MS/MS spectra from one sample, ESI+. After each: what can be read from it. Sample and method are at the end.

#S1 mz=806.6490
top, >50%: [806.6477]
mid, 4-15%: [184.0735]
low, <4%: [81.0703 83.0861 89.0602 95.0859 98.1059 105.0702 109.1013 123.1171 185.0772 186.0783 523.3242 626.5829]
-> Small ions: 109.1013 C8H13+, 105.0702 C8H9+, 95.0859 C7H11+, 89.0602 C4H9O2+, 83.0861 C6H11+, 81.0703 C6H9+. No confident formula. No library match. Eluted at 9.1 min.

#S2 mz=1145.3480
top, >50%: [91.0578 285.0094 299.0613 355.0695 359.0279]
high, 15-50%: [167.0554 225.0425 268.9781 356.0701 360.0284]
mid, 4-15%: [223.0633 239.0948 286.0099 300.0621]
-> Likely siloxane background ion. Eluted at 9.1 min.

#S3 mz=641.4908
top, >50%: [57.0706 [C4H9+] 71.0862 [C5H11+] 81.0704 [C6H9+] 83.0861 [C6H11+] 85.1019 [C6H13+] 95.0860 [C7H11+] 97.1016 [C7H13+] 109.1014 [C8H13+] 123.1168 311.2934 341.3032]
high, 15-50%: [69.0705 [C5H9+] 80.9484 89.0602]
-> Likely formula C39H70O4 ([M+K]+, ion C39H70KO4+). This ion alone may not settle the call. Eluted at 9.1 min.

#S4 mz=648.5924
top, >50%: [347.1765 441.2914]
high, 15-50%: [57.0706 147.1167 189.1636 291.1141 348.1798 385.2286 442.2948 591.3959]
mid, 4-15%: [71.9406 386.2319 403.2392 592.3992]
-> Small ions: 147.1167 C11H15+, 57.0706 C4H9+. No confident formula. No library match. Eluted at 9.1 min.

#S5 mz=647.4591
top, >50%: [441.2916 647.4586 [C42H64O3P+ precursor]]
high, 15-50%: [57.0707 [C4H9+] 147.1167 [C11H15+] 291.1142 [C16H20O3P+] 347.1768 [C20H28O3P+]]
mid, 4-15%: [71.9405 189.1637 [C14H21+] 348.1803 385.2287 403.2397 [C24H36O3P+] 442.2951 591.3954 592.3997]
-> Tentatively Irgafos 168, CC(C)(C)c1ccc(OP(Oc2ccc(C(C)(C)C)cc2C(C)(C)C)Oc2ccc(C(C)(C)C)cc2C(C)(C)C)c(C(C)(C)C)c1 (C42H63O3P, [M+H]+). Eluted at 9.1 min.
Ranked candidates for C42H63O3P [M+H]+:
- Irgafos 168, CC(C)(C)c1ccc(OP(Oc2ccc(C(C)(C)C)cc2C(C)(C)C)Oc2ccc(C(C)(C)C)cc2C(C)(C)C)c(C(C)(C)C)c1: 52%
- tris(3,5-ditert-butylphenyl) phosphite, CC(C)(C)c1cc(OP(Oc2cc(C(C)(C)C)cc(C(C)(C)C)c2)Oc2cc(C(C)(C)C)cc(C(C)(C)C)c2)cc(C(C)(C)C)c1: 4%
- none of these: 44%

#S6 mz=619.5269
top, >50%: [321.2786 323.2942]
high, 15-50%: [95.0859 [C7H11+] 619.5267 [C37H72NaO5+ precursor]]
mid, 4-15%: [67.0549 [C5H7+] 69.0706 [C5H9+] 81.0705 [C6H9+] 83.0860 [C6H11+] 97.1016 [C7H13+] 109.1015 [C8H13+] 111.1171 [C8H15+] 121.1014 123.1169 135.1170 [C10H15+]]
-> Likely formula C37H72O5 ([M+Na]+, ion C37H72NaO5+). This scan alone may not settle the call. Eluted at 9.1 min.

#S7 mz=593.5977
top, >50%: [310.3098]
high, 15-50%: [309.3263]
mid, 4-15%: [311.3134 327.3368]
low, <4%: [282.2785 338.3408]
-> Composition C38H77N2O2+; not identified further. Eluted at 9.1 min.

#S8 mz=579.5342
top, >50%: [57.0707 [C4H9+] 71.0862 [C5H11+] 81.0705 [C6H9+] 85.1017 [C6H13+] 95.0860 [C7H11+] 109.1015 [C8H13+]]
high, 15-50%: [67.0550 [C5H7+] 69.0706 [C5H9+] 83.0861 [C6H11+] 97.1016 [C7H13+] 111.1171 [C8H15+] 123.1170]
mid, 4-15%: [99.1173 [C7H15+] 137.1325 [C10H17+]]
-> Likely formula C37H72O5 ([M+H-H2O]+, ion C37H71O4+). Eluted at 9.1 min.

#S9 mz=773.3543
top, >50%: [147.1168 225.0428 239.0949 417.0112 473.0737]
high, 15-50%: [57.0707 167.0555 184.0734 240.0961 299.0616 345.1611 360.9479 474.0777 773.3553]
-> Small ions: 147.1168 C11H15+. No confident formula. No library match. Eluted at 9.1 min.

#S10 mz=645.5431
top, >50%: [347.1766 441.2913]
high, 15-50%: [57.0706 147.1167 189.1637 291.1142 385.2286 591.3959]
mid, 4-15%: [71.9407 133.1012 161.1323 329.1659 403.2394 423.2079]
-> Composition C39H74NaO5+; not identified further. This ion alone may not settle the call. Eluted at 9.1 min.

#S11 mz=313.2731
top, >50%: [57.0707 [C4H9+] 71.0863 [C5H11+] 85.1017 [C6H13+] 95.0860 [C7H11+] 313.2737 [C19H37O3+ precursor]]
high, 15-50%: [57.0343 [C3H5O+] 69.0706 [C5H9+] 81.0705 [C6H9+] 83.0861 [C6H11+] 97.1016 [C7H13+] 109.1015 [C8H13+] 123.1171]
mid, 4-15%: [67.0550 [C5H7+] 90.9772]
-> A weak lead: MG 16:0, C19H38O4, [M+H-H2O]+. Eluted at 9.2 min.

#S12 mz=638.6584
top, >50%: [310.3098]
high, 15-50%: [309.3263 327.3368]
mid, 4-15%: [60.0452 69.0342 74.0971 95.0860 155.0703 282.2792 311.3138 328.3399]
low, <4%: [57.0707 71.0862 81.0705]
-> Small ions: 74.0971 C4H12N+, 69.0342 C4H5O+, 60.0452 C2H6NO+. No confident formula. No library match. Eluted at 9.2 min.

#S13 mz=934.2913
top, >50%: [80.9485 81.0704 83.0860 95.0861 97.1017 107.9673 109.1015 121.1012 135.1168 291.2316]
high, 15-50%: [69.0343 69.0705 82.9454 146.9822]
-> Small ions: 135.1168 C10H15+, 109.1015 C8H13+, 97.1017 C7H13+, 95.0861 C7H11+, 83.0860 C6H11+, 81.0704 C6H9+, 69.0705 C5H9+, 69.0343 C4H5O+. No confident formula. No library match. Eluted at 9.2 min.

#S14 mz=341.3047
top, >50%: [57.0707 [C4H9+] 71.0863 [C5H11+] 85.1017 [C6H13+] 91.0579 95.0860 [C7H11+] 341.3049 [C21H41O3+ precursor]]
high, 15-50%: [57.0343 [C3H5O+] 69.0706 [C5H9+] 81.0705 [C6H9+] 83.0861 [C6H11+] 97.1016 [C7H13+] 109.1015 [C8H13+] 111.1171 [C8H15+] 123.1170]
-> Composition C21H41O3+; not identified further. Eluted at 9.2 min.

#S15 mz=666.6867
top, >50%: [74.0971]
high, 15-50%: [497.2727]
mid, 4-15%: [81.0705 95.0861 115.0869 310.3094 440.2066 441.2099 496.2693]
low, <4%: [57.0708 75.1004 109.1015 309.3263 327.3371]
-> Small ions: 115.0869 C5H11N2O+, 95.0861 C7H11+, 74.0971 C4H12N+. No confident formula. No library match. Eluted at 9.2 min.

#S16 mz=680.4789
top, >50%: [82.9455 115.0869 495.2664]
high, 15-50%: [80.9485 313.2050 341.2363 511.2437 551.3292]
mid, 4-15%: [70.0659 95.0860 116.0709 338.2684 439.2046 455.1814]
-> Small ions: 116.0709 C5H10NO2+, 115.0869 C5H11N2O+, 95.0860 C7H11+, 70.0659 C4H8N+. No confident formula. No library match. Eluted at 9.2 min.

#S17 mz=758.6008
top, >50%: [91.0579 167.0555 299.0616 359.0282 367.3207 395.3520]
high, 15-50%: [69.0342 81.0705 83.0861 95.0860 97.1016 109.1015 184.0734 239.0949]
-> Small ions: 109.1015 C8H13+, 97.1016 C7H13+, 95.0860 C7H11+, 83.0861 C6H11+, 81.0705 C6H9+, 69.0342 C4H5O+. No confident formula. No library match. Eluted at 9.2 min.

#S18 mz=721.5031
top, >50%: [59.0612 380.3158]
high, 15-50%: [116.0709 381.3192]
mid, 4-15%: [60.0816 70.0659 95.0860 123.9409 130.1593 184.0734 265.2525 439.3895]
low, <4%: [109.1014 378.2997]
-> Small ions: 130.1593 C8H20N+, 116.0709 C5H10NO2+, 70.0659 C4H8N+, 60.0816 C3H10N+. No confident formula. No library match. Eluted at 9.2 min.

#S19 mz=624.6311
top, >50%: [311.2945 [C20H39O2+] 340.3575 [C22H46NO+]]
high, 15-50%: [115.0869 341.3607 624.6296 [C40H82NO3+ precursor]]
mid, 4-15%: [70.0659 [C4H8N+] 81.0706 [C6H9+] 95.0860 [C7H11+] 239.0948 312.2969 358.3678 [C22H48NO2+]]
low, <4%: [83.0862 97.1016 109.1016]
-> [M+H]+ of C40H81NO3; a weak lead is 2-[2-hydroxyethyl(octadecyl)amino]ethyl octadecanoate, CCCCCCCCCCCCCCCCCCN(CCO)CCOC(=O)CCCCCCCCCCCCCCCCC or something close to it. Eluted at 9.2 min.
Ranked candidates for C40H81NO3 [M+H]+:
- 2-[2-hydroxyethyl(octadecyl)amino]ethyl octadecanoate, CCCCCCCCCCCCCCCCCCN(CCO)CCOC(=O)CCCCCCCCCCCCCCCCC: 68%
- none of these: 32%

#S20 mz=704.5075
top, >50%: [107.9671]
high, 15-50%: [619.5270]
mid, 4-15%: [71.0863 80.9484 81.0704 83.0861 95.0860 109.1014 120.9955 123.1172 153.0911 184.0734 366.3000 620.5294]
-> Small ions: 109.1014 C8H13+, 95.0860 C7H11+, 83.0861 C6H11+, 81.0704 C6H9+. No confident formula. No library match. Eluted at 9.2 min.

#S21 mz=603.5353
top, >50%: [95.0860 [C7H11+] 603.5345 [C39H71O4+ precursor]]
high, 15-50%: [57.0707 [C4H9+] 69.0706 [C5H9+] 71.0863 [C5H11+] 81.0705 [C6H9+] 83.0861 [C6H11+] 97.1017 [C7H13+] 109.1015 [C8H13+] 111.1172 [C8H15+] 120.9955 121.1012 123.1170 135.1169 [C10H15+]]
-> Likely formula C39H72O5 ([M+H-H2O]+, ion C39H71O4+). Eluted at 9.2 min.

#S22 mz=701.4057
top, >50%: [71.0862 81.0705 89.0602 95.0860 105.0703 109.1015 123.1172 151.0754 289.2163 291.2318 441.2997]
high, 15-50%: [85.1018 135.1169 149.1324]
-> Small ions: 149.1324 C11H17+, 135.1169 C10H15+, 109.1015 C8H13+, 105.0703 C8H9+, 95.0860 C7H11+, 89.0602 C4H9O2+, 85.1018 C6H13+, 81.0705 C6H9+, 71.0862 C5H11+. Possible markers: 89.0602 (polyethylene glycol unit). No confident formula. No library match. Eluted at 9.2 min.

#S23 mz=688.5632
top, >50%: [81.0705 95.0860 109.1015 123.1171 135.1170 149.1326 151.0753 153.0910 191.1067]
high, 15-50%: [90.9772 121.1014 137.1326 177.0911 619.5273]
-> Tentative formulas, best first: C39H79NO6P+, score 0.79. If C39H79NO6P+: assigned ions: 191.1067 C12H15O2+, 177.0911 C11H13O2+, 153.0910 C9H13O2+, 151.0753 C9H11O2+, 149.1326 C11H17+, 137.1326 C10H17+, 135.1170 C10H15+, 109.1015 C8H13+, 95.0860 C7H11+, 81.0705 C6H9+. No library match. Eluted at 9.2 min.

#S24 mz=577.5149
top, >50%: [71.0862 [C5H11+] 81.0705 [C6H9+] 95.0860 [C7H11+] 97.1016 [C7H13+] 109.1016 [C8H13+] 577.5178 [C35H70NaO4+ precursor]]
high, 15-50%: [57.0707 [C4H9+] 69.0706 [C5H9+] 73.0291 [C3H5O2+] 83.0862 [C6H11+] 85.1018 [C6H13+] 89.0603 111.1172 [C8H15+] 123.1170]
-> Best ion formula, uncertain: C35H70NaO4+. This scan alone may not settle the call. Eluted at 9.3 min.

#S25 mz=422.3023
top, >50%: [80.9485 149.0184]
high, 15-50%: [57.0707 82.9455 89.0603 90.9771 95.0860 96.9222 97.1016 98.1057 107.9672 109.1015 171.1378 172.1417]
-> Small ions: 109.1015 C8H13+, 97.1016 C7H13+, 95.0860 C7H11+, 89.0603 C4H9O2+, 57.0707 C4H9+. Possible markers: 89.0603 (polyethylene glycol unit). No confident formula. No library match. Eluted at 9.3 min.

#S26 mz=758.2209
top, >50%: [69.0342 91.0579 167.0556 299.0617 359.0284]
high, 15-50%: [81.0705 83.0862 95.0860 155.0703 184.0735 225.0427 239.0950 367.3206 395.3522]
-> Likely siloxane background ion. Eluted at 9.3 min.

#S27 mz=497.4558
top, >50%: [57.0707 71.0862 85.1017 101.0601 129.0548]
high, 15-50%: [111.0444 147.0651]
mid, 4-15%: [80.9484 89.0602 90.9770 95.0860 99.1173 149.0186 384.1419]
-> Small ions: 129.0548 C6H9O3+, 111.0444 C6H7O2+, 101.0601 C5H9O2+, 99.1173 C7H15+, 95.0860 C7H11+, 89.0602 C4H9O2+, 85.1017 C6H13+, 71.0862 C5H11+. No confident formula. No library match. Eluted at 9.3 min.

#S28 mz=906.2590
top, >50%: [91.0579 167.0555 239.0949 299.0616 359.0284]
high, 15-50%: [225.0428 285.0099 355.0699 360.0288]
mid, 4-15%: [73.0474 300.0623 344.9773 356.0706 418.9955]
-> Likely siloxane background ion. Eluted at 9.3 min.

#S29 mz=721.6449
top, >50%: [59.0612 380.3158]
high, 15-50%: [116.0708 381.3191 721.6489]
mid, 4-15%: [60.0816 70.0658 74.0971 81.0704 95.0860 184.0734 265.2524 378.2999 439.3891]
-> Tentative formulas, best first: C44H85N2O5+, score 0.78. If C44H85N2O5+: peaks explained: 439.3891 C26H51N2O3+, 380.3158 C23H42NO3+, 265.2524 C18H33O+, 116.0708 C5H10NO2+, 95.0860 C7H11+, 81.0704 C6H9+, 74.0971 C4H12N+, 70.0658 C4H8N+, 60.0816 C3H10N+, 59.0612 C2H7N2+. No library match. Eluted at 9.3 min.

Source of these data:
Sample origin: Mus musculus
Mass spectrometer: Q Exactive Plus
Sample metadata: dose: 0; treatment: untreated control; strain: Neuro-2a; material: cells
Title: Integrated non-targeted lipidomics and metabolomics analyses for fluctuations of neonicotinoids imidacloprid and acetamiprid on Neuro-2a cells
